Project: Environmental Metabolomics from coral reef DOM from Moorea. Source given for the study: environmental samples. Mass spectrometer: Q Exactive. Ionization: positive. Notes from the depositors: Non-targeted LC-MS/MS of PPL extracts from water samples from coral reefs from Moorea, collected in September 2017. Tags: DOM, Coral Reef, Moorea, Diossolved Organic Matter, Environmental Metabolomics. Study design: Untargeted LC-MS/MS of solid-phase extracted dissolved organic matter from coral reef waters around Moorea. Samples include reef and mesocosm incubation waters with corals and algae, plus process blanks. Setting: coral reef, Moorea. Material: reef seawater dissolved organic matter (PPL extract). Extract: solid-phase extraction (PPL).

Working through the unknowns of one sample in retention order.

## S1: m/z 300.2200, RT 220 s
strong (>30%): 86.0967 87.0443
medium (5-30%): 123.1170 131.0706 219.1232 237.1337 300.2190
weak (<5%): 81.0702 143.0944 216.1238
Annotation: By mass alone: 123.1170 C9H15+, 87.0443 C4H7O2+, 86.0967 C5H12N+.

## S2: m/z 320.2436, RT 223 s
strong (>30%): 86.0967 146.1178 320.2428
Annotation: Likely formula C16H33NO5 ([M+H]+, ion C16H34NO5+). A better scan would help confirm this.
Peak formulas, by exact mass: 86.0967 C5H12N+; 146.1178 C7H16NO2+; 320.2428 C16H34NO5+ (precursor)

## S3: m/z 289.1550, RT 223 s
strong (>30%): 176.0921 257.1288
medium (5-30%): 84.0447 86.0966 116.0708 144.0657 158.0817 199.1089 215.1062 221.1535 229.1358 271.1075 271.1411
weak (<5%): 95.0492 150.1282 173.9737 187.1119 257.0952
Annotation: Neutral losses: CH4O to 257.1288. By mass alone: 158.0817 C7H12NO3+, 144.0657 C6H10NO3+, 116.0708 C5H10NO2+, 86.0966 C5H12N+, 84.0447 C4H6NO+.

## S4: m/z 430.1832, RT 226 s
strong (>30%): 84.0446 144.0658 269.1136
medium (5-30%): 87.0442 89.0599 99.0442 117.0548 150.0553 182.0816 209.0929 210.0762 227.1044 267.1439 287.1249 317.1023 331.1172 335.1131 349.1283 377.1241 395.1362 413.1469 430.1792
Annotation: Tentative composition C18H28N3O9+.
Peak formulas, by exact mass: 84.0446 C4H6NO+; 87.0442 C4H7O2+; 89.0599 C4H9O2+; 99.0442 C5H7O2+; 117.0548 C5H9O3+; 144.0658 C6H10NO3+; 150.0553 C8H8NO2+; 182.0816 C9H12NO3+; 209.0929 C10H13N2O3+; 210.0762 C10H12NO4+; 267.1439 C11H23O7+; 269.1136 C12H17N2O5+; 287.1249 C12H19N2O6+; 317.1023 C17H17O6+; 335.1131 C17H19O7+; 430.1792 C18H28N3O9+ (precursor)

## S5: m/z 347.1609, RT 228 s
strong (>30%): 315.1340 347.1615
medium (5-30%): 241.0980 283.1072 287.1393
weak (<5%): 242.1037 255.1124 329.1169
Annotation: [M+H]+ of C18H22N2O5; a weak lead is COc1cc(-c2nc3c(n2O)C(=O)CC(C)(C)C3)cc(OC)c1OC or something close to it.
Peak formulas, by exact mass: 241.0980 C14H13N2O2+; 255.1124 C15H15N2O2+; 283.1072 C16H15N2O3+; 287.1393 C16H19N2O3+; 315.1340 C17H19N2O4+; 347.1615 C18H23N2O5+ (precursor)

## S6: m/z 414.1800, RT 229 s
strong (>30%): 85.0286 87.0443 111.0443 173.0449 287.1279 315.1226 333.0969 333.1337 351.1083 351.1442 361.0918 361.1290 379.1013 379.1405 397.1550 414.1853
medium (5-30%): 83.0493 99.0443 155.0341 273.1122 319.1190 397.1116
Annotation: Reads as metal adduct ion. A better scan would help confirm this.

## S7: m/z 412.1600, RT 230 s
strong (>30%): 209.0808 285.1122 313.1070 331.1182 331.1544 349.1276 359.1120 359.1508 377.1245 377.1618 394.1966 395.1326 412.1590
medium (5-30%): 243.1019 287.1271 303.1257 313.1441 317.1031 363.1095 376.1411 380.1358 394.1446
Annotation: The ion is C19H26NO9+.
Peak formulas, by exact mass: 209.0808 C11H13O4+; 243.1019 C15H15O3+; 285.1122 C17H17O4+; 313.1070 C18H17O5+; 317.1031 C17H17O6+; 331.1182 C18H19O6+; 349.1276 C18H21O7+; 359.1120 C19H19O7+; 377.1245 C19H21O8+; 380.1358 C18H22NO8+; 412.1590 C19H26NO9+ (precursor)

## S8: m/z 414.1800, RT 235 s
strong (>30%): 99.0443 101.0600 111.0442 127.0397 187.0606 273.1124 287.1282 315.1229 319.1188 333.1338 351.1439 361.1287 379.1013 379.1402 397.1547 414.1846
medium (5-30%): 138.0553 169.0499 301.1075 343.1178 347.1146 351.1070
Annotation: Reads as metal adduct ion.
